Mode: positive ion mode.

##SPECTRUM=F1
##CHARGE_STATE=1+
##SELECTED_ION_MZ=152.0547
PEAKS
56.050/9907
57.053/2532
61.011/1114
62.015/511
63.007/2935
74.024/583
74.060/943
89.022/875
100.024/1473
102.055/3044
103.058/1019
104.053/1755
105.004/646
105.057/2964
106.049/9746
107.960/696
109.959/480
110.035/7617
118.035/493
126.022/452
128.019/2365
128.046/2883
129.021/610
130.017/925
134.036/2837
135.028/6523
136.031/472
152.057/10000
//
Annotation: Mass differences fit NH3 to 135.028, CH2O2 to 106.049. Fragments with one fitting formula: 106.049 C3H8NO3+, 102.055 C4H8NO2+, 89.022 C3H5O3+, 74.060 C3H8NO+, 74.024 C2H4NO2+. Formula: undetermined. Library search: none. Elutes at 0.4 min.

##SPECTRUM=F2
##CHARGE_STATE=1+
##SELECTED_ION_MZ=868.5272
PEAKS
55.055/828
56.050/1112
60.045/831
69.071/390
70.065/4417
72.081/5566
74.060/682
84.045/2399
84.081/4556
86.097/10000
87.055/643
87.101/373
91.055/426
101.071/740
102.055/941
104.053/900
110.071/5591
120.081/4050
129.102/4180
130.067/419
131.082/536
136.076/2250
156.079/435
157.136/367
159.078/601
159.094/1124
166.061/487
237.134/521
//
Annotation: Fragments with one fitting formula: 120.081 C8H10N+, 102.055 C4H8NO2+, 101.071 C4H9N2O+, 87.055 C3H7N2O+, 86.097 C5H12N+, 84.081 C5H10N+, 84.045 C4H6NO+, 74.060 C3H8NO+, 72.081 C4H10N+, 70.065 C4H8N+, 60.045 C2H6NO+, 56.050 C3H6N+, 55.055 C4H7+. Often a marker: 120.081 (phenylalanine immonium), 86.097 (leucine or isoleucine immonium), 84.081 (lysine or pipecolate immonium); isomers are possible. Formula: undetermined. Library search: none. Elutes at 3.9 min.

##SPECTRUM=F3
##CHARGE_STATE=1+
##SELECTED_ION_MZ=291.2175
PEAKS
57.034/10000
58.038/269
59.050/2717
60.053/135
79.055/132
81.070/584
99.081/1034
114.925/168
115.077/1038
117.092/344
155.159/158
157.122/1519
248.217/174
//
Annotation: [M+H]+ of C15H30O5; a weak lead is C=CCOCC(C)OCC(C)OCC(C)OCC(C)O or something close to it. Estimated probability 0.51. Elutes at 3.7 min.
Structure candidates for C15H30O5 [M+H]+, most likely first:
C=CCOCC(C)OCC(C)OCC(C)OCC(C)O, p=40%
2-[2-[2-(2-prop-2-enoxypropoxy)propoxy]propoxy]propan-1-ol, C=CCOC(C)COC(C)COC(C)COC(C)CO, p=18%
none of these, p=42%
Fragment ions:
57.034 C3H5O+
59.050 C3H7O+
81.070 C6H9+
99.081 C6H11O+
115.077 C6H11O2+
157.122 C9H17O2+

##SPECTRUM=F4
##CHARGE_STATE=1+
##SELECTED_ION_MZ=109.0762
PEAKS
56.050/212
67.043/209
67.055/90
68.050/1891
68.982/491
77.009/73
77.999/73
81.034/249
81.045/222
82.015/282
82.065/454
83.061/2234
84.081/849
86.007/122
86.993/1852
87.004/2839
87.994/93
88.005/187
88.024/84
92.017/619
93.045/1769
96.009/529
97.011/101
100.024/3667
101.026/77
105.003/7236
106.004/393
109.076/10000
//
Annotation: Ion formula probably C6H9N2+. The call may need more than this one scan. Elutes at 0.3 min.

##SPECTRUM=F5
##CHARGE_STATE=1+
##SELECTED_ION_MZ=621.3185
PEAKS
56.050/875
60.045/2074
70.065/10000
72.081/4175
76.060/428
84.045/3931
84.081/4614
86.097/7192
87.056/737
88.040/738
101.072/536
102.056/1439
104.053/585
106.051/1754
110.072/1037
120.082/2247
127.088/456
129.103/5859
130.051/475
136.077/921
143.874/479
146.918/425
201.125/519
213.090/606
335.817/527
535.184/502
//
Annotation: Fragments with one fitting formula: 102.056 C4H8NO2+, 101.072 C4H9N2O+, 88.040 C3H6NO2+, 87.056 C3H7N2O+, 86.097 C5H12N+, 84.081 C5H10N+, 84.045 C4H6NO+, 72.081 C4H10N+, 70.065 C4H8N+, 60.045 C2H6NO+, 56.050 C3H6N+. Often a marker: 86.097 (leucine or isoleucine immonium), 84.081 (lysine or pipecolate immonium), 84.045 (glutamate or glutamine fragment); isomers are possible. Formula: undetermined. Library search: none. Elutes at 2.9 min.

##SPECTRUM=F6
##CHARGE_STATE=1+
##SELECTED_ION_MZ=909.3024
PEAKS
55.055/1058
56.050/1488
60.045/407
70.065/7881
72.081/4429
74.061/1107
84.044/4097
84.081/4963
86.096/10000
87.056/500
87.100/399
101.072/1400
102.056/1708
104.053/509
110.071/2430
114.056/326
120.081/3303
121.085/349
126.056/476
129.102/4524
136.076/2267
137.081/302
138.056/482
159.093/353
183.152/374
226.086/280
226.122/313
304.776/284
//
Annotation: Fragments with one fitting formula: 120.081 C8H10N+, 102.056 C4H8NO2+, 101.072 C4H9N2O+, 87.056 C3H7N2O+, 86.096 C5H12N+, 84.081 C5H10N+, 84.044 C4H6NO+, 74.061 C3H8NO+, 72.081 C4H10N+, 70.065 C4H8N+, 56.050 C3H6N+, 55.055 C4H7+. Often a marker: 120.081 (phenylalanine immonium), 86.096 (leucine or isoleucine immonium), 84.081 (lysine or pipecolate immonium); isomers are possible. Formula: undetermined. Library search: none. Elutes at 3.6 min.

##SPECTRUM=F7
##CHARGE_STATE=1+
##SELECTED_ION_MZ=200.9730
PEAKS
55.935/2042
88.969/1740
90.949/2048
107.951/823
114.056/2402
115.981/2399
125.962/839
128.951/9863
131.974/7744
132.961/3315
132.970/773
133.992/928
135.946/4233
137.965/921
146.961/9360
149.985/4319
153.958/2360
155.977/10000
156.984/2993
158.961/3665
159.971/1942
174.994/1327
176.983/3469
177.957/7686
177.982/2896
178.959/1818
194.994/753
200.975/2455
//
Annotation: Mass differences fit CO2 to 156.984. Formula: undetermined. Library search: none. Elutes at 0.1 min.

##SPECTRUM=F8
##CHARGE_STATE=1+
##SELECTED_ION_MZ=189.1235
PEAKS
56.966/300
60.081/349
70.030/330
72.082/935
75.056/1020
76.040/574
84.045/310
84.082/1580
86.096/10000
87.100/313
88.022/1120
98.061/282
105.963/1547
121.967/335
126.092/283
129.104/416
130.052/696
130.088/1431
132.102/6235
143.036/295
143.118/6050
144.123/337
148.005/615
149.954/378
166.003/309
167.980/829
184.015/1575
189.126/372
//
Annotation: [M+H]+ of C8H16N2O3; a weak lead is Gly-Ile, CCC(C)C(NC(=O)CN)C(=O)O or something close to it. Likely class: Carboxylic acids and derivatives. Estimated probability 0.55. Elutes at 0.7 min.
Structure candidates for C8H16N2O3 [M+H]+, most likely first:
Gly-Ile, CCC(C)C(NC(=O)CN)C(=O)O, p=55%
Gly-Leu, CC(C)CC(NC(=O)CN)C(=O)O, p=6%
none of these, p=39%
Fragment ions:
72.082 C4H10N+
75.056 C2H7N2O+
76.040 C2H6NO2+
84.082 C5H10N+
86.096 C5H12N+
132.102 C6H14NO2+ (C2H3NO lost)
143.118 C7H15N2O+ (CH2O2 lost)
189.126 C8H17N2O3+ precursor

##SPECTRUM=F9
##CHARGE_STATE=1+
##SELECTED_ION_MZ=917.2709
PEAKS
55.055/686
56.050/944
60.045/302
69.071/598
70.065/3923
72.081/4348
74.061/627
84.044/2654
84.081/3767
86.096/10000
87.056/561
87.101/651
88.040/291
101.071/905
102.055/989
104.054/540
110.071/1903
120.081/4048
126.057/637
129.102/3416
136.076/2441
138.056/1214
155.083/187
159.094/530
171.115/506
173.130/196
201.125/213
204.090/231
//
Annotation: Fragments with one fitting formula: 120.081 C8H10N+, 102.055 C4H8NO2+, 101.071 C4H9N2O+, 87.056 C3H7N2O+, 86.096 C5H12N+, 84.081 C5H10N+, 84.044 C4H6NO+, 74.061 C3H8NO+, 72.081 C4H10N+, 70.065 C4H8N+, 69.071 C5H9+, 56.050 C3H6N+, 55.055 C4H7+. Often a marker: 120.081 (phenylalanine immonium), 86.096 (leucine or isoleucine immonium), 84.081 (lysine or pipecolate immonium); isomers are possible. Formula: undetermined. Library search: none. Elutes at 4.3 min.

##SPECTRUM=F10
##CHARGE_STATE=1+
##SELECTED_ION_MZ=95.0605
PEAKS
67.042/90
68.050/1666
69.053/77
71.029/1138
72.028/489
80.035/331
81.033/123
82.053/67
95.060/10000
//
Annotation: Ion C5H7N2+, likely [M+H]+ of C5H6N2; structure open. Elutes at 0.3 min.

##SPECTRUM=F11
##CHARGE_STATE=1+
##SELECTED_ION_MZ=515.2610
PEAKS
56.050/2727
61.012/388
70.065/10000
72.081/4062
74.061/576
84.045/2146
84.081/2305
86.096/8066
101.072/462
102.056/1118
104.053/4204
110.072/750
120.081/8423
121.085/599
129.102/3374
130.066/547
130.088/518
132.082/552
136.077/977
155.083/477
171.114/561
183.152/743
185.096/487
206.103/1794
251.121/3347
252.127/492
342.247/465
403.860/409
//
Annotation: Fragments with one fitting formula: 136.077 C8H10NO+, 130.066 C9H8N+, 120.081 C8H10N+, 102.056 C4H8NO2+, 86.096 C5H12N+, 84.081 C5H10N+, 84.045 C4H6NO+, 74.061 C3H8NO+, 72.081 C4H10N+, 70.065 C4H8N+, 56.050 C3H6N+. Often a marker: 120.081 (phenylalanine immonium), 86.096 (leucine or isoleucine immonium), 84.081 (lysine or pipecolate immonium); isomers are possible. Formula: undetermined. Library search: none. Elutes at 2.5 min.

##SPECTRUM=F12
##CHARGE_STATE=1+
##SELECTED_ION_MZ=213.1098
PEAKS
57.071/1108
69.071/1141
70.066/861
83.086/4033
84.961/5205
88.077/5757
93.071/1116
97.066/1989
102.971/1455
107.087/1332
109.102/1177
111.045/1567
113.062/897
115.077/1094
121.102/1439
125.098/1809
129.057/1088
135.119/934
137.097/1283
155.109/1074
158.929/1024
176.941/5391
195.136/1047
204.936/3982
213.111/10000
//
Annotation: Fragments with one fitting formula: 83.086 C6H11+, 70.066 C4H8N+, 69.071 C5H9+, 57.071 C4H9+. Formula: undetermined. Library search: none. Elutes at 2.9 min.

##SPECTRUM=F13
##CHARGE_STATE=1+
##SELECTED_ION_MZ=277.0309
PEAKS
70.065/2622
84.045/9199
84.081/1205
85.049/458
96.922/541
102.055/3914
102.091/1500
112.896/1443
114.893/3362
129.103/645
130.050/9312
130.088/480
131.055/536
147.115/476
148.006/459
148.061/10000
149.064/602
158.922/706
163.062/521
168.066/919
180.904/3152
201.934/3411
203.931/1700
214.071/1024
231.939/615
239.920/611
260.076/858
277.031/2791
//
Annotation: Fragments with one fitting formula: 70.065 C4H8N+. Often a marker: 70.065 (proline immonium); isomers are possible. Formula candidates: C9H13N2O4S2+ (score 0.21, explains 63%). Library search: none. Elutes at 0.4 min.

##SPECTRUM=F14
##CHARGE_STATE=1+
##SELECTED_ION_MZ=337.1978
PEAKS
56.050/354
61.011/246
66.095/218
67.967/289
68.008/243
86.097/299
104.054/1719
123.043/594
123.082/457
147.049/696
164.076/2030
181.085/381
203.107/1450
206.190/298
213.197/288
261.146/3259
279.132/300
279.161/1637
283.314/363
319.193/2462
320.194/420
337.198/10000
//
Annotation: Ion formula probably C17H30NaO5+. This ion alone may not settle the call. Elutes at 2.9 min.

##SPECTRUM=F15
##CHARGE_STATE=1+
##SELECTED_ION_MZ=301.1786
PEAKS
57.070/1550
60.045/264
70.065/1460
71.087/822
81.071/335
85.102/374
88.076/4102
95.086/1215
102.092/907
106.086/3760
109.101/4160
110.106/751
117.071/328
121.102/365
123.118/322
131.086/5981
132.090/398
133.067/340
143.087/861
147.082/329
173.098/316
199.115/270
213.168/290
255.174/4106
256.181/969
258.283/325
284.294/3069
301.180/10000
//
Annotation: Mass differences fit CH2O2 to 255.174. Fragments with one fitting formula: 131.086 C10H11+, 123.118 C9H15+, 121.102 C9H13+, 117.071 C9H9+, 109.101 C8H13+, 106.086 C4H12NO2+, 102.092 C5H12NO+, 95.086 C7H11+, 88.076 C4H10NO+, 85.102 C6H13+, 81.071 C6H9+, 71.087 C5H11+, 70.065 C4H8N+, 57.070 C4H9+. Often a marker: 70.065 (proline immonium); isomers are possible. Formula: undetermined. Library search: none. Elutes at 4.8 min.

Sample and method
Organism or sample type: Mus musculus
Acquired on: Q-Exactive
Preparation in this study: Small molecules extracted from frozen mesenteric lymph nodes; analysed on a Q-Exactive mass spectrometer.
Time: 8 weeks
Genotype: LDLR knockout
Material: mesenteric lymph node
Latitude and longitude as deposited: 32.84 N, 117.26 W
Medium: high-fat diet
Treatment: room air control
Study: Mouse Mesenteric Lymph Node Metabolites
